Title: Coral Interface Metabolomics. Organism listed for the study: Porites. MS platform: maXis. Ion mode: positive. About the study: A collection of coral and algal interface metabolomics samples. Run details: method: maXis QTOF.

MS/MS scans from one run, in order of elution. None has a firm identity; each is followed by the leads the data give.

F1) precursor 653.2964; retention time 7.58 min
653.2963:100[C37H41N4O7+ (precursor)] 622.2795:28[C36H38N4O6+•] 621.2620:36 595.2850:20 594.2814:39[C35H38N4O5+•] 581.2757:23[C34H37N4O5+ loss of C3H4O2] 580.2632:52 579.2626:98[C34H35N4O5+ loss of C3H6O2] 566.2554:34[C35H36NO6+ loss of C2H5N3O] 561.2324:15[C30H33N4O7+ loss of C7H8] 535.2668:32 481.2601:17 480.2482:37[C27H34N3O5+] 337.1021:22
Result: Ion formula probably C37H41N4O7+. Estimated probability 0.84.
Structure candidates for C37H40N4O7 [M+H]+, most likely first: C=Cc1c2[nH]c(c1C)C=C1N=C(C(=C(O)C(=O)OC)C3=NC(=CC4=NC(=C2)C(C)=C4CC)C(C)=C3C(=O)OC)C(CCC(=O)OC)C1C: 19% | C=Cc1c(C)c2cc3nc(c4c5nc(cc6[nH]c(cc1[nH]2)c(C)c6CC)C(C)=C5C(=O)OC4(OC)C(=O)OC)C(CCC(=O)OC)C3C: 4% | none of these: 77%

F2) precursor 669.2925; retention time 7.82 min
669.2880:21[C37H41N4O8+ (precursor)] 652.2839:29 651.2790:41[C37H39N4O7+ loss of H2O] 624.2885:11 620.2633:11[C36H36N4O6+•] 609.2686:13[C35H37N4O6+ loss of C2H4O2] 591.2637:21 583.2832:19[C35H39N2O6+ loss of C2H2N2O2] 582.2834:23 566.3301:10 565.2791:52 564.2717:100 541.4801:10 345.2373:12
Result: Ion C37H41N4O8+, likely [M+H]+ of C37H40N4O8; structure open. Estimated probability 0.79.
Structure candidates for C37H40N4O8 [M+H]+, most likely first: C=Cc1c(C)c2cc3nc(c4c5nc(cc6[nH]c(cc1[nH]2)c(C)c6CC)C(C)=C5C(=O)OC4(O)C(=O)OC)C(CCC(=O)OCCO)C3C: 9% | C=Cc1c(C)c2cc3nc(c(C(=O)C(=O)OC)c4[nH]c(cc5nc(cc1[nH]2)C(CO)=C5CC)c(C)c4C(=O)OC)C(CCC(=O)OC)C3C (in silico): 8% | none of these: 83%

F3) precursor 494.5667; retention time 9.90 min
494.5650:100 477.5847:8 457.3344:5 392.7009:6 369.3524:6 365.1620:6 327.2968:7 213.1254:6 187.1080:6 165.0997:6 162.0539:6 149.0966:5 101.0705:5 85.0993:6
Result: Ion formula probably C34H72N+. A better scan would help confirm this.
